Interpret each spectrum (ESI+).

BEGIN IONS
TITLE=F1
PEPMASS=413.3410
145.1006 54
147.1162 88
149.0966 19 C10H13O+
149.1316 89 C11H17+
151.1095 25
159.1168 62 C12H15+
161.1327 82 C12H17+
162.1355 28
163.1119 23 C11H15O+
163.1488 45
173.1310 29
175.1097 19
175.1461 64
177.1254 30
185.1306 19
187.1476 38 C14H19+
189.1254 26
189.1638 36 C14H21+
199.1454 19
201.1633 100 C15H21+
202.1669 14
203.1432 14 C14H19O+
203.1786 20 C15H23+
211.1483 25 C16H19+
215.1441 17
215.1795 69 C16H23+
216.1786 14
229.1602 30
229.1951 34 C17H25+
243.1748 14 C17H23O+
243.2109 17 C18H27+
249.1875 15
303.2327 15
321.2566 25
339.2691 40
357.2817 16
END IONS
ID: Best ion formula, uncertain: C28H45O2+. This scan alone may not settle the call. It comes off at 4.2 min.

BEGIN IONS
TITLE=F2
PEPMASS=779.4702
327.2337 6
399.2159 7 C24H31O5+
401.2303 100 C24H33O5+
402.2332 26
403.2446 53 C22H36NaO5+
404.2475 13
END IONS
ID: Best ion formula, uncertain: C44H68NaO10+. It comes off at 1.3 min.

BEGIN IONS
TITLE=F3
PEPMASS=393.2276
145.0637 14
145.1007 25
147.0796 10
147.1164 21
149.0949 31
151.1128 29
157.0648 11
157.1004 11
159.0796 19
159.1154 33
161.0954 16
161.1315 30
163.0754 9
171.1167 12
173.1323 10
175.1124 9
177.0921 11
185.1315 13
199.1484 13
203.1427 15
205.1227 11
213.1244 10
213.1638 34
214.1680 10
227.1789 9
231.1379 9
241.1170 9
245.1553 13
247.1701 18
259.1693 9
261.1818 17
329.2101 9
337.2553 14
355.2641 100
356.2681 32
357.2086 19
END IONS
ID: Best ion formula, uncertain: C22H33O6+. It comes off at 0.9 min.

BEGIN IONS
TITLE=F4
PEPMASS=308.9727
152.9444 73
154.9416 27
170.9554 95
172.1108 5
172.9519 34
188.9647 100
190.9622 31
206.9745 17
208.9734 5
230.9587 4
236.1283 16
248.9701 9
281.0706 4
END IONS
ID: Reads as inorganic or metal-containing ion. It comes off at 0.3 min.

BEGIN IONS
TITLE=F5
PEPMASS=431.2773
147.0821 4
147.1170 5
153.0507 11
157.0853 4 C8H13O3+
163.1124 4
173.0957 4 C12H13O+
187.1146 5
189.0927 5
199.1485 4 C15H19+
215.1098 5
217.1629 4
231.1331 4
233.1159 100 C14H17O3+
234.1183 22
311.2961 5
315.1913 6
357.2083 6
397.2368 6
429.3187 15
431.2778 72 C24H40NaO5+ precursor
END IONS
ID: Best ion formula, uncertain: C24H40NaO5+. This scan alone may not settle the call. It comes off at 3.9 min.

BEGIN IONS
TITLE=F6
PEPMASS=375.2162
145.1006 19
147.1162 9
157.1001 9 C12H13+
159.1164 19 C12H15+
161.1319 8 C12H17+
171.1160 10 C13H15+
173.1317 7 C13H17+
183.1159 6 C14H15+
185.1316 11 C14H17+
187.1470 7 C14H19+
197.1324 4 C15H17+
199.1477 18 C15H19+
201.1633 4 C15H21+
209.1320 6 C16H17+
211.1482 4 C16H19+
213.1629 19 C16H21+
214.1673 5
227.1424 8 C16H19O+
227.1792 15 C17H23+
228.1836 4
239.1796 17 C18H23+
240.1858 5
241.1941 5 C18H25+
245.1534 14 C16H21O2+
247.1684 4 C16H23O2+
254.2030 22 C19H26+•
255.2086 9
261.1862 5
273.1847 8 C18H25O2+
319.2420 5
355.2630 100
356.2656 36
357.2711 6
END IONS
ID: Best ion formula, uncertain: C22H31O5+. Another ion of the same compound would help confirm this. It comes off at 0.9 min.

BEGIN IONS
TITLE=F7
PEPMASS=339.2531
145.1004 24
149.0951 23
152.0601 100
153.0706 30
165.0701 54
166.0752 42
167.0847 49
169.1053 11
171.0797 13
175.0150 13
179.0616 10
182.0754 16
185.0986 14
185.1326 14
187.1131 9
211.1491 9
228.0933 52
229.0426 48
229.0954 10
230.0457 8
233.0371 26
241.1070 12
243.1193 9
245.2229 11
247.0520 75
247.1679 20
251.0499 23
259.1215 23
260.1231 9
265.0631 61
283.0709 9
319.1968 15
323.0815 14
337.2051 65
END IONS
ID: Ion formula C20H35O4+; adduct and structure open. This scan alone may not settle the call. Much of the strong signal is not assigned to this ion. It comes off at 2.8 min.

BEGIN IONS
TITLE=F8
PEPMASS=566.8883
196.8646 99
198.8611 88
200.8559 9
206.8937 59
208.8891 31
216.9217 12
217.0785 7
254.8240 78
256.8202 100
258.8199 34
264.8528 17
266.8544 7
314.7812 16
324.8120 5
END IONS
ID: Reads as inorganic or metal-containing ion. It comes off at 0.2 min.

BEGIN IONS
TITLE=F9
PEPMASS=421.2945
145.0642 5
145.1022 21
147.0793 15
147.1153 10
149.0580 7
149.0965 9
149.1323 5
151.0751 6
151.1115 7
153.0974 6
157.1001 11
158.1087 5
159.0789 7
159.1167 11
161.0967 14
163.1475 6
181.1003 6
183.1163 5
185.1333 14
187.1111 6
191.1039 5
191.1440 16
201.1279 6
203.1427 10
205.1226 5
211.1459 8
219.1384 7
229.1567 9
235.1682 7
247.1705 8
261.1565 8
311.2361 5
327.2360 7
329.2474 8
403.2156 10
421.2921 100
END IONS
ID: Best ion formula, uncertain: C25H41O5+. This scan alone may not settle the call. It comes off at 3.9 min.

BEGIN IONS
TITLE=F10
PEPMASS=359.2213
145.0644 14 C10H9O+
145.0986 41
147.0796 14 C10H11O+
147.1165 99
149.1319 59 C11H17+
150.1353 18
159.1171 49 C12H15+
161.1318 80 C12H17+
162.1354 18
163.1107 12 C11H15O+
163.1472 35 C12H19+
173.1325 19 C13H17+
175.1118 15 C12H15O+
175.1491 50
177.1272 23 C12H17O+
181.1217 25 C11H17O2+
187.1474 30 C14H19+
189.1639 29 C14H21+
193.1223 16 C12H17O2+
195.1390 31
201.1628 49 C15H21+
202.1675 16
203.1801 15
207.1381 16 C13H19O2+
215.1794 64 C16H23+
216.1822 13
217.1932 13
221.1533 19 C14H21O2+
243.2112 14 C18H27+
247.1700 34
256.2198 13
257.2269 18
261.1840 25 C17H25O2+
275.2007 27 C18H27O2+
289.2129 12
357.2806 100
END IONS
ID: Best ion formula, uncertain: C22H31O4+. It comes off at 1.8 min.

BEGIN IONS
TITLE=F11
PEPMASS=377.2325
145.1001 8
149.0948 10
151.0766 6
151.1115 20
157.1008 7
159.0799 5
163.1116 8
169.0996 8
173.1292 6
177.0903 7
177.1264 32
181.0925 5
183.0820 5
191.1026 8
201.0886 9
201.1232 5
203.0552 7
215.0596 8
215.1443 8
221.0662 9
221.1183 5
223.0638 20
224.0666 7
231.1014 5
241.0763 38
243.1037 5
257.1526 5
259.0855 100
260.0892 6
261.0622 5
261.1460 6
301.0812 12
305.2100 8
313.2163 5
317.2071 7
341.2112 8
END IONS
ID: Ion C22H33O5+, likely [M+H]+ of C22H32O5; structure open. Much of the strong signal is not assigned to this ion. It comes off at 0.4 min.

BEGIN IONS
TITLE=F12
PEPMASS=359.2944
145.0661 10
145.0994 24
147.1160 33
149.0951 10 C10H13O+
149.1327 100 C11H17+
150.1349 22
151.1111 17 C10H15O+
153.0889 16
159.1174 23 C12H15+
161.1311 26
163.1111 21 C11H15O+
163.1479 55 C12H19+
167.1077 12
171.1148 10
173.1329 17 C13H17+
175.1483 18 C13H19+
177.1271 31 C12H17O+
177.1629 24 C13H21+
179.1078 13
181.1196 20
187.1490 12
189.1639 21 C14H21+
191.1436 11 C13H19O+
195.1381 24 C12H19O2+
199.1469 11 C15H19+
201.1630 12 C15H21+
203.1784 20 C15H23+
205.1594 12
209.1530 11 C13H21O2+
213.1650 10
217.1938 12 C16H25+
221.1536 13 C14H21O2+
249.1833 18
277.2165 11 C18H29O2+
323.2728 17 C24H35+
359.2950 55 C24H39O2+ precursor
END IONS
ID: Tentatively Lithocholic acid, CC(CCC(=O)O)C1CCC2C3CCC4CC(O)CCC4(C)C3CCC12C or a related isomer (C24H40O3, [M+H-H2O]+). Likely class: Steroids and steroid derivatives. It comes off at 3.1 min.

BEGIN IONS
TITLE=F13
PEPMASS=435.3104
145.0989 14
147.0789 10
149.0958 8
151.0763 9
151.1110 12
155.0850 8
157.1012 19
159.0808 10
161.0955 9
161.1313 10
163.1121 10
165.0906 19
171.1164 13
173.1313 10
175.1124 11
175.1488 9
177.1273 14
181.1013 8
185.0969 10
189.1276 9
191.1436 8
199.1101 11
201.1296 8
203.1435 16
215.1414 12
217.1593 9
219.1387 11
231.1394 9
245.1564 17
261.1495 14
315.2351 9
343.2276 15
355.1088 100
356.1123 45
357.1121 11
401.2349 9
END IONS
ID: Best ion formula, uncertain: C26H43O5+. Much of the strong signal is not assigned to this ion. It comes off at 3.2 min.

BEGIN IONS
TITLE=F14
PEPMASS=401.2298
145.1012 8
146.0358 1 C9H6O2+•
147.1160 1
151.1086 2 C8H16NaO+
155.0850 2 C12H11+
159.1154 2
161.0939 2 C9H14NaO+
167.0684 1 C7H12NaO3+
169.0984 2
170.1061 2
175.1108 1 C12H15O+
175.1480 3 C13H19+
177.0865 3
177.1269 1 C12H17O+
179.1456 1
183.1082 2
187.1467 2
191.1067 1 C12H15O2+
203.1435 2 C14H19O+
211.1119 1 C15H15O+
233.1167 2 C14H17O3+
240.2271 2
251.1169 1
269.1461 1
273.1452 4 C15H22NaO3+
327.2302 1 C22H31O2+
343.1902 1
385.2384 1
399.2212 2
401.2300 100 C22H34NaO5+ precursor
END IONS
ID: Ion C22H34NaO5+, likely [M+Na]+ of C22H34O5; structure open. It comes off at 2.2 min.
Structure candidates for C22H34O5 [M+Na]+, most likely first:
  0.04 17-F4-NeuroP, CCC=CCC(O)C=CC1C(O)CC(O)C1CC=CCC=CCCC(=O)O
  0.04 7-F4t-NeuroP, CCC=CCC=CCC1C(O)CC(O)C1C=CC(O)CC=CCCC(=O)O
  0.03 14-epi-14-F4t-NeuroP, CCC=CCC=CCC(O)C=CC1C(O)CC(O)C1CC=CCCC(=O)O
  0.89 something else

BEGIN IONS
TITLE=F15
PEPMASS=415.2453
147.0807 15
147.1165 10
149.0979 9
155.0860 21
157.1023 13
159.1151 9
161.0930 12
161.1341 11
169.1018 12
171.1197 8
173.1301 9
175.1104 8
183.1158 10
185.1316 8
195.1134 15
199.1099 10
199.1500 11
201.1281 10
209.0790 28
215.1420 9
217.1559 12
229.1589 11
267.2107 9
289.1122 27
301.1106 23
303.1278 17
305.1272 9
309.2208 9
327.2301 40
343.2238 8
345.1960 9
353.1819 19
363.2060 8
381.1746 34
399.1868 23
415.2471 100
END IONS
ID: Best ion formula, uncertain: C23H36NaO5+. It comes off at 3.3 min.

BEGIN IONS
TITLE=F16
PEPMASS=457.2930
145.0672 2
145.1005 2
147.1165 4
157.0940 2
171.0791 2 C12H11O+
177.1630 3 C13H21+
189.1276 2 C13H17O+
195.1734 2 C13H23O+
203.1386 2
209.0807 2 C11H13O4+
214.1793 2
261.1269 2
273.1474 2 C17H21O3+
287.1631 7 C18H23O3+
309.2262 2
329.2101 37 C21H29O3+
330.2152 7
385.2346 4 C22H34NaO4+
455.2711 2
457.2916 100 C26H42NaO5+ precursor
END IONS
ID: Best ion formula, uncertain: C26H42NaO5+. This scan alone may not settle the call. It comes off at 4.1 min.

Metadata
Instrument: maXis
Method: LC-MS/MS, maXis Q-ToF, positive mode
Run type: standard
Material: synthetic acyl ester mixture with fatty acid C22:4
Data set: Synthetic mixtures of acyl esters
